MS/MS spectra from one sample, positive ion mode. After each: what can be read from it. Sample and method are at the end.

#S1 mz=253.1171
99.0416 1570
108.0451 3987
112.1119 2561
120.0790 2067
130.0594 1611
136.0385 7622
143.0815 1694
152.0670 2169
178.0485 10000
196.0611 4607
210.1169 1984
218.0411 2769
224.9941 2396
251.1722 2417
Ion formula probably C12H17N2O4+. A better scan would help confirm this. Retention 1.9 min.

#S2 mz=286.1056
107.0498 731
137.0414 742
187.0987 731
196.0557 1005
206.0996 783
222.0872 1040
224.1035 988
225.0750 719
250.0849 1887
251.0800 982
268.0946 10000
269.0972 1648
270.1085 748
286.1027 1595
Ion formula probably C16H16NO4+. Retention 1.6 min.
Peak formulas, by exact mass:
268.0946 C16H14NO3+ loss of H2O
250.0849 C16H12NO2+ loss of 2 H2O
107.0498 C7H7O+

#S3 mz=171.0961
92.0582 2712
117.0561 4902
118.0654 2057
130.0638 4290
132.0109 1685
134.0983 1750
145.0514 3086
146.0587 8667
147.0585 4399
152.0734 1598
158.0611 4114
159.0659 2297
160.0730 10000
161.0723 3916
No confident formula. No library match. Retention 1.6 min.

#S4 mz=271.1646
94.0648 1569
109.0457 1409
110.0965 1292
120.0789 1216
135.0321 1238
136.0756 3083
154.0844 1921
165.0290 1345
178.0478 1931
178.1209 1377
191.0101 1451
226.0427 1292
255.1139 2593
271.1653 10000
Ion formula probably C13H23N2O4+. A better scan would help confirm this. Retention 2.3 min.

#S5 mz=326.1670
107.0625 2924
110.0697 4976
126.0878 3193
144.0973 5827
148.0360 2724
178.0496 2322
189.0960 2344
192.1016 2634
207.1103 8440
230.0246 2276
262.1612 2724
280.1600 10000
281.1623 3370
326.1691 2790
Losses from the precursor: CH2O2 to 280.1600. No confident formula. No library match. Retention 2.1 min.

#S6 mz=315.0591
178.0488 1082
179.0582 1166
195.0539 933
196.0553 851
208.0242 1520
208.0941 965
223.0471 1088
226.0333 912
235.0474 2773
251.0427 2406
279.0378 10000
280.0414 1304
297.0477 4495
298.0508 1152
Ion C15H11N2O6+, likely [M+H]+ of C15H10N2O6; structure open. A better scan would help confirm this. Retention 1.6 min.
Peak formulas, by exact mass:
297.0477 C15H9N2O5+ loss of H2O
226.0333 C9H8NO6+ loss of C6H3N
208.0242 C9H6NO5+
195.0539 C12H7N2O+
178.0488 C9H8NO3+

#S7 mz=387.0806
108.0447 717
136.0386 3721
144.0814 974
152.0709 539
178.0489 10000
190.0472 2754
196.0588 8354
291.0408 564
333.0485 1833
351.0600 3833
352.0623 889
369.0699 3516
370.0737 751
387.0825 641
Ion formula probably C18H15N2O8+. A better scan would help confirm this. Retention 1.5 min.
Peak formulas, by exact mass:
387.0825 precursor
369.0699 C18H13N2O7+ loss of H2O
351.0600 C18H11N2O6+ loss of 2 H2O
196.0588 C9H10NO4+
178.0489 C9H8NO3+
152.0709 C8H10NO2+
144.0814 C10H10N+
136.0386 C7H6NO2+
108.0447 C6H6NO+

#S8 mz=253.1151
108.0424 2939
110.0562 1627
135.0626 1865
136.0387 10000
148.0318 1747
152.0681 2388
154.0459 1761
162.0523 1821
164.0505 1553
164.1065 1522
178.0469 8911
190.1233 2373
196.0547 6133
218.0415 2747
Losses from the precursor: C3H9NO2 to 162.0523. No confident formula. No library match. Retention 2.2 min.

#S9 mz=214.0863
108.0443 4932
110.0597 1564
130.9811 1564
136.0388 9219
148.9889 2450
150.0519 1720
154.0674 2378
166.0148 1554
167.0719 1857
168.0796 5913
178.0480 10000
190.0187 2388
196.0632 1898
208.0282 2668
Ion formula C13H12NO2+; adduct and structure open. A better scan would help confirm this. Much of the strong signal is not assigned to this ion. Retention 2.3 min.

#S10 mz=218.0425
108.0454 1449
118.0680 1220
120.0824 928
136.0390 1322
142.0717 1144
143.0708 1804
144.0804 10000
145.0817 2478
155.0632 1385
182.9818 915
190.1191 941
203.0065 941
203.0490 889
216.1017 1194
Ion formula C9H9NNaO4+; adduct and structure open. Another ion of the same compound would help confirm this. Much of the strong signal is not assigned to this ion. Retention 1.9 min.

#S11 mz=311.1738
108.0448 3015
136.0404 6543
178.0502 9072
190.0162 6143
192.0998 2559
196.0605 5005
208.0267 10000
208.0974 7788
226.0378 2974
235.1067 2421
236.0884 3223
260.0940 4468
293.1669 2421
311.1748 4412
Fragments with one fitting formula: 108.0448 C6H6NO+. No confident formula. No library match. Retention 2.3 min.

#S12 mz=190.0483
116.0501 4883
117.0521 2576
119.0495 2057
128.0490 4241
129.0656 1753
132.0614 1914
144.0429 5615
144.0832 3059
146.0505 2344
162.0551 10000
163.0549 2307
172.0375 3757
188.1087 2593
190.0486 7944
Ion formula probably C10H8NO3+. Retention 1.4 min.

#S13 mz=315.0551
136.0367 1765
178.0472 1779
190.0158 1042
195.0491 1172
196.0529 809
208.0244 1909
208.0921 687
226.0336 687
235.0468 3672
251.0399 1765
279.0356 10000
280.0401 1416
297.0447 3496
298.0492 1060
Losses from the precursor: H2O to 297.0447, CH2O2 + H2O to 251.0399. No confident formula. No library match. Retention 2.1 min.

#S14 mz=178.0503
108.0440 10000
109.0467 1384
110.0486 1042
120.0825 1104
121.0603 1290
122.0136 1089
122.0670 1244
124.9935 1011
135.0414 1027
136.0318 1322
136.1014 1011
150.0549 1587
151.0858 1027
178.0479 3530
Ion C9H8NO3+, likely [M+H]+ of C9H7NO3; structure open. Retention 1.8 min.

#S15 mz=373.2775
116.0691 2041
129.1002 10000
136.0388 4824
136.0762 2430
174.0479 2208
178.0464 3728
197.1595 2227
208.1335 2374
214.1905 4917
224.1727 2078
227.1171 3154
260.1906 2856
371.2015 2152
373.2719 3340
Ion formula probably C18H37N4O4+. A better scan would help confirm this. Retention 2.3 min.

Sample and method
Organisms in the study include: Homo sapiens, Rattus norvegicus
MS platform: maXis
Preparation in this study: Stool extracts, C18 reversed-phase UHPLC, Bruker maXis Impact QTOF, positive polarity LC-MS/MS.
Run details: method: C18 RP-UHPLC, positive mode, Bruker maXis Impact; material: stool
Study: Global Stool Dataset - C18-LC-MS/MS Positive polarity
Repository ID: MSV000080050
